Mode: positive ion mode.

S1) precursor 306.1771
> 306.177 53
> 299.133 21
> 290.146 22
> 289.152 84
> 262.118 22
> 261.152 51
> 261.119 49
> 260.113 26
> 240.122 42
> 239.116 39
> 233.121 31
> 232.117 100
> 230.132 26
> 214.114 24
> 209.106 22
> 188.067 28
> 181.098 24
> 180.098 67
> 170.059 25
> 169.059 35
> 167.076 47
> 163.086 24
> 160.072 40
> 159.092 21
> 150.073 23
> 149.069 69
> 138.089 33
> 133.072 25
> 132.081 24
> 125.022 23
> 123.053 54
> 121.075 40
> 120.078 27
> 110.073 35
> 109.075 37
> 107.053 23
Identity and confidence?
Losses from the precursor: NH3 to 289.152, C2H7N to 261.119. Formula candidates: C14H25N3NaO3+, score 0.13. Elutes at 230 s.

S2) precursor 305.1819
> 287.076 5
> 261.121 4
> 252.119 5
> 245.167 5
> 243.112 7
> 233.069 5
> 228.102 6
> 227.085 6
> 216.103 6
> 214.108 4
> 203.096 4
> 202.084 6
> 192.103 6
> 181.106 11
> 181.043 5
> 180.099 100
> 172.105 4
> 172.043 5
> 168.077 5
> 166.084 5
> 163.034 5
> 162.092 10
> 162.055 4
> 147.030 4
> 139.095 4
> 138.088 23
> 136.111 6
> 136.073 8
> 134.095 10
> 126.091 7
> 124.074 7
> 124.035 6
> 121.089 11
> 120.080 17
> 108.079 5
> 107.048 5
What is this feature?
Formula candidates: C12H25N4O5+, score 0.17. Elutes at 266 s.

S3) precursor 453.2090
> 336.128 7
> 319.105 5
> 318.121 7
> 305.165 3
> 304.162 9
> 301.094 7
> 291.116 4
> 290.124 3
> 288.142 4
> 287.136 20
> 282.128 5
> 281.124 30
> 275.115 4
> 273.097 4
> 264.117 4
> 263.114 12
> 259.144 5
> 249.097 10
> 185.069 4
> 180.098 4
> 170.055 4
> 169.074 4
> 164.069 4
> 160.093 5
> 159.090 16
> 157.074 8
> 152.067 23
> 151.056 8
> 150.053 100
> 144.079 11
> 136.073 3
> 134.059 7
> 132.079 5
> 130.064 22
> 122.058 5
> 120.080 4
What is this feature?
C24H29N4O5+; most likely C24H28N4O5 as [M+H]+. No structure assigned. Elutes at 252 s.
Fragment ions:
m/z 318.121 C19H16N3O2+
m/z 301.094 C14H13N4O4+
m/z 281.124 C12H17N4O4+
m/z 273.097 C13H13N4O3+
m/z 263.114 C12H15N4O3+
m/z 259.144 C15H19N2O2+
m/z 249.097 C11H13N4O3+
m/z 170.055 C6H8N3O3+
m/z 159.090 C10H11N2+
m/z 134.059 C8H8NO+
m/z 130.064 C9H8N+

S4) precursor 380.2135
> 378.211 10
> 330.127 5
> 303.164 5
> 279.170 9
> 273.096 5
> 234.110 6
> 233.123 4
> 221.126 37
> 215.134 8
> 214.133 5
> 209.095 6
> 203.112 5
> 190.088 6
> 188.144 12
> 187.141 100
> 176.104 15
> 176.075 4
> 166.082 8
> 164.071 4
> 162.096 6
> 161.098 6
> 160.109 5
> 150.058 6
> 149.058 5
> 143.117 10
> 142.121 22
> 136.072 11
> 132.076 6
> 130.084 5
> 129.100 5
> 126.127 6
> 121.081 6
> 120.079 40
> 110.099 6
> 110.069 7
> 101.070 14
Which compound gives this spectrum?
By mass alone: 126.127 C8H16N+, 101.070 C4H9N2O+. Elutes at 235 s.

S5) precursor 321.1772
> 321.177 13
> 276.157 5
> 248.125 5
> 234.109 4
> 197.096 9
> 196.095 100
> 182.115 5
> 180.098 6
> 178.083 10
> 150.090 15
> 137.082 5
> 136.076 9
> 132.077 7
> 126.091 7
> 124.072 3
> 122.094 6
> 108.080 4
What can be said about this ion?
Ion formula probably C15H26N2NaO4+. Another ion of the same compound would help confirm this. Elutes at 257 s.
Fragment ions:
m/z 321.177 C15H26N2NaO4+ (precursor)
m/z 276.157 C14H23NNaO3+ (CH3NO lost)
m/z 248.125 C12H19NNaO3+ (C3H7NO lost)
m/z 234.109 C11H17NNaO3+ (C4H9NO lost)
m/z 182.115 C8H17NNaO2+
m/z 180.098 C8H15NNaO2+
m/z 178.083 C8H13NNaO2+
m/z 136.076 C8H10NO+
m/z 132.077 C7H11NNa+
m/z 126.091 C7H12NO+
m/z 122.094 C6H13NNa+

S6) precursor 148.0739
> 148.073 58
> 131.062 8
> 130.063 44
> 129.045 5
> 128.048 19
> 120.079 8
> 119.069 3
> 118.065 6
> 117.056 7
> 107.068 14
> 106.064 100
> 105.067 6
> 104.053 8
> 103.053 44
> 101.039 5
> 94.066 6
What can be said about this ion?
Losses from the precursor: H2O to 130.063, C2H2O to 106.064, CH3NO to 103.053. By mass alone: 94.066 C6H8N+. Elutes at 233 s.

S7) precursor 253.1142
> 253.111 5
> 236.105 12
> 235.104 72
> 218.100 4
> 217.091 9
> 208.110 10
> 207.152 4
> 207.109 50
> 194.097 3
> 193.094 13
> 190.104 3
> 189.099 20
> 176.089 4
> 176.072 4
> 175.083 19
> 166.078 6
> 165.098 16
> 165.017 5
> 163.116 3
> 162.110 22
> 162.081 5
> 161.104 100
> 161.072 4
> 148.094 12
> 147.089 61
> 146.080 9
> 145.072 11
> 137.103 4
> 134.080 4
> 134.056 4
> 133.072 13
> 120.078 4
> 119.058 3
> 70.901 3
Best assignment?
Losses from the precursor: H2O to 235.104, CH2O2 to 207.109, C2H4O2 to 193.094, CH2O2 + H2O to 189.099. By mass alone: 146.080 C6H12NO3+. Elutes at 222 s.

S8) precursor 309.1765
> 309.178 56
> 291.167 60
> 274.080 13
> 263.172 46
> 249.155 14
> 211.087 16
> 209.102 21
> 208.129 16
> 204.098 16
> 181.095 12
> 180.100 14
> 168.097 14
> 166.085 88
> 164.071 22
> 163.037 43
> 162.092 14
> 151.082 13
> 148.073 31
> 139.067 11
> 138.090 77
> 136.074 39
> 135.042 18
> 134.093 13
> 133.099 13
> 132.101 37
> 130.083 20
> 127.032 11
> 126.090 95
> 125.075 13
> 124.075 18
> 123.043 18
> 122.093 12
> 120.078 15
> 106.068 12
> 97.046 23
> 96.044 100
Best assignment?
Losses from the precursor: CH2O2 to 263.172, C2H4O2 to 249.155. Formula candidates: C11H25N4O6+, score 0.70. Top candidate: [M+H]+ of C11H24N4O6. If C11H25N4O6+: fragments: 291.167 C11H23N4O5+, 263.172 C10H23N4O4+, 249.155 C9H21N4O4+, 208.129 C7H18N3O4+, 204.098 C7H14N3O4+, 181.095 C9H13N2O2+, 168.097 C4H14N3O4+, 164.071 C9H10NO2+, 162.092 C10H12NO+, 138.090 C8H12NO+, 136.074 C8H10NO+, 132.101 C6H14NO2+, 126.090 C7H12NO+, 124.075 C7H10NO+, 123.043 C7H7O2+, 122.093 C3H12N3O2+, 96.044 C5H6NO+. Elutes at 253 s.

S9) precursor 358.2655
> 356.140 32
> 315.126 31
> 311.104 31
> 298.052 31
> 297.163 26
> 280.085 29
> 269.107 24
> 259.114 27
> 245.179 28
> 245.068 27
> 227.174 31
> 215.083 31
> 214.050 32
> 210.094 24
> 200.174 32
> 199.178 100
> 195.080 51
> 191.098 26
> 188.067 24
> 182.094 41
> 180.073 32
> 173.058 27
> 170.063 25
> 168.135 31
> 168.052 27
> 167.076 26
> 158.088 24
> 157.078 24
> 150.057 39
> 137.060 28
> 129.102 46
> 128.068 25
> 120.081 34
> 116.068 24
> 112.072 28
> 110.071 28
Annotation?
By mass alone: 120.081 C8H10N+. Elutes at 241 s.

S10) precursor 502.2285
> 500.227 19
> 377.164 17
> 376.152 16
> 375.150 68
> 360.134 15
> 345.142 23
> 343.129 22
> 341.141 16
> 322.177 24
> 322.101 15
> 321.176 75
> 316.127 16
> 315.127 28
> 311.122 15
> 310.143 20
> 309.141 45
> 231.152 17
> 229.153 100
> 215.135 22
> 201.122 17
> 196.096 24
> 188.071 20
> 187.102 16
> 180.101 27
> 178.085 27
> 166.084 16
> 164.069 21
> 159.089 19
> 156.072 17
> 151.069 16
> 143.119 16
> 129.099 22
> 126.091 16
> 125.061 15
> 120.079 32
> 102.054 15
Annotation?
By mass alone: 125.061 C7H9O2+, 102.054 C4H8NO2+. Elutes at 257 s.

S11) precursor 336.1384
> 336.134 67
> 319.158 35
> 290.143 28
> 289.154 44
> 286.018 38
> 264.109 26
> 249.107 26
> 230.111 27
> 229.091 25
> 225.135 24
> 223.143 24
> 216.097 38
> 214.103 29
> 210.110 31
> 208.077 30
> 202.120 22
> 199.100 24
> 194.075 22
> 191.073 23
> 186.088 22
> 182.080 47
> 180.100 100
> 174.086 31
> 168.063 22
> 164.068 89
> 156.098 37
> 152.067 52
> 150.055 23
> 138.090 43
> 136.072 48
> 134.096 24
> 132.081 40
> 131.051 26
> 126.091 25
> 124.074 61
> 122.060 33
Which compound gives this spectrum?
Losses from the precursor: C6H10O5 to 174.086. By mass alone: 174.086 C6H12N3O3+, 134.096 C9H12N+, 132.081 C9H10N+. Elutes at 268 s.

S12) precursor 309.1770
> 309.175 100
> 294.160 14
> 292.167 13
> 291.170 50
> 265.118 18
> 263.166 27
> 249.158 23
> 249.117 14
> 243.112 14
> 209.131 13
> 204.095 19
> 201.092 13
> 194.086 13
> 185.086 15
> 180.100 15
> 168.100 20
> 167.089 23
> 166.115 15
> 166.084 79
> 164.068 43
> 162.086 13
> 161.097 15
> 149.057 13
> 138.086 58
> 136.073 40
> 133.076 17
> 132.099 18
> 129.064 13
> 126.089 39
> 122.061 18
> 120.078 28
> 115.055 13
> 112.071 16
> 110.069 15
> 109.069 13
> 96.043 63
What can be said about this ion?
By mass alone: 122.061 C7H8NO+. Elutes at 253 s.

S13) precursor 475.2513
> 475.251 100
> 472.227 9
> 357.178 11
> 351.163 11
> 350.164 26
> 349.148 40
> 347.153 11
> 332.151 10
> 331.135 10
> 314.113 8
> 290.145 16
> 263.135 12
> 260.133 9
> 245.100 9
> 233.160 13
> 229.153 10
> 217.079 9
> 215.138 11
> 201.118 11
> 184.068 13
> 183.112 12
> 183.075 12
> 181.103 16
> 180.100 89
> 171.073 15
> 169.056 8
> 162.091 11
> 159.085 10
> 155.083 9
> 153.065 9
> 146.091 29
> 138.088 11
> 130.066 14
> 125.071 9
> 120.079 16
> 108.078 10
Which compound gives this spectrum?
By mass alone: 146.091 C5H12N3O2+, 130.066 C9H8N+. Formula candidates: C19H35N6O8+, score 0.13. Elutes at 270 s.

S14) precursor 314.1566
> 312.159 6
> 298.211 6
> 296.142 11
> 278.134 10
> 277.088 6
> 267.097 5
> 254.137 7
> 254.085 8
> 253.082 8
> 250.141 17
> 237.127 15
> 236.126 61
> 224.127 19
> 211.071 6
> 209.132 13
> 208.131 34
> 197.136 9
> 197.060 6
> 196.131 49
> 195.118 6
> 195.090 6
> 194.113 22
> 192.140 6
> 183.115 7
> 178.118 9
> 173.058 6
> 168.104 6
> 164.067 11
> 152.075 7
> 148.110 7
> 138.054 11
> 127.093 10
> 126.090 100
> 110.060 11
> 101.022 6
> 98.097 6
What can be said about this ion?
Ion formula probably C15H24NO6+. This scan alone may not settle the call. Elutes at 269 s.
Fragment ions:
m/z 254.137 C13H20NO4+ (C2H4O2 lost)
m/z 250.141 C14H20NO3+ (CH2O2 + H2O lost)
m/z 236.126 C13H18NO3+ (C2H6O3 lost)
m/z 224.127 C12H18NO3+ (C3H6O3 lost)
m/z 197.060 C13H9O2+
m/z 196.131 C11H18NO2+
m/z 183.115 C14H15+
m/z 101.022 C4H5O3+

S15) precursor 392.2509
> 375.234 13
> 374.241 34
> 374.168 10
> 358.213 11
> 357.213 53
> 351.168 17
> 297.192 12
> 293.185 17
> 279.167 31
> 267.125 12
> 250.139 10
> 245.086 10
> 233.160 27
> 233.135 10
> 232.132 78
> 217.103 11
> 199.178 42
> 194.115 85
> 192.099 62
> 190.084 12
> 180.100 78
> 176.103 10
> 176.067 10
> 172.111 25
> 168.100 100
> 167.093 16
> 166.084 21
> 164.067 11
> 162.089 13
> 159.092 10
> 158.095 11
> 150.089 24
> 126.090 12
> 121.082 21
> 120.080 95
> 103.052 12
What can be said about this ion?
Ion formula probably C21H34N3O4+. This scan alone may not settle the call. Elutes at 270 s.
Fragment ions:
m/z 374.241 C21H32N3O3+ (H2O lost)
m/z 358.213 C20H28N3O3+ (CH6O lost)
m/z 357.213 C21H29N2O3+ (H2O + NH3 lost)
m/z 293.185 C16H25N2O3+ (C5H9NO lost)
m/z 232.132 C14H18NO2+
m/z 180.100 C10H14NO2+
m/z 176.103 C6H14N3O3+
m/z 176.067 C5H10N3O4+
m/z 172.111 C12H14N+
m/z 164.067 C4H10N3O4+
m/z 159.092 C10H11N2+
m/z 158.095 C11H12N+
m/z 126.090 C7H12NO+
m/z 120.080 C8H10N+

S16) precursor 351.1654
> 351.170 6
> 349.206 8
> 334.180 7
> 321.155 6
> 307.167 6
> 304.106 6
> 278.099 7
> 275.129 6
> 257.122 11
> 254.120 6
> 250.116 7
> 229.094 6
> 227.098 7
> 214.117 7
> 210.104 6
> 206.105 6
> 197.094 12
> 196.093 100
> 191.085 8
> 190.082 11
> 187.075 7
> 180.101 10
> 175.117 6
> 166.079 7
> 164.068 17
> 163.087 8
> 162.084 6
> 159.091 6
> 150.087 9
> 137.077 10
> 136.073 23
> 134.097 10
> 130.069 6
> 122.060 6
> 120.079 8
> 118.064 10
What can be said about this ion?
By mass alone: 134.097 C9H12N+. Formula candidates: C16H23N4O5+, score 0.13. Elutes at 263 s.

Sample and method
The study covers: Homo sapiens, Rattus norvegicus
MS platform: maXis
Preparation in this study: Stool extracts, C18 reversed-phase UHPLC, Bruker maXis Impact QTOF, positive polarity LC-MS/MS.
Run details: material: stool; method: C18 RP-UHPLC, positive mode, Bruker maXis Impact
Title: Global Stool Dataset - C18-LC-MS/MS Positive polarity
Tags: Stool
Repository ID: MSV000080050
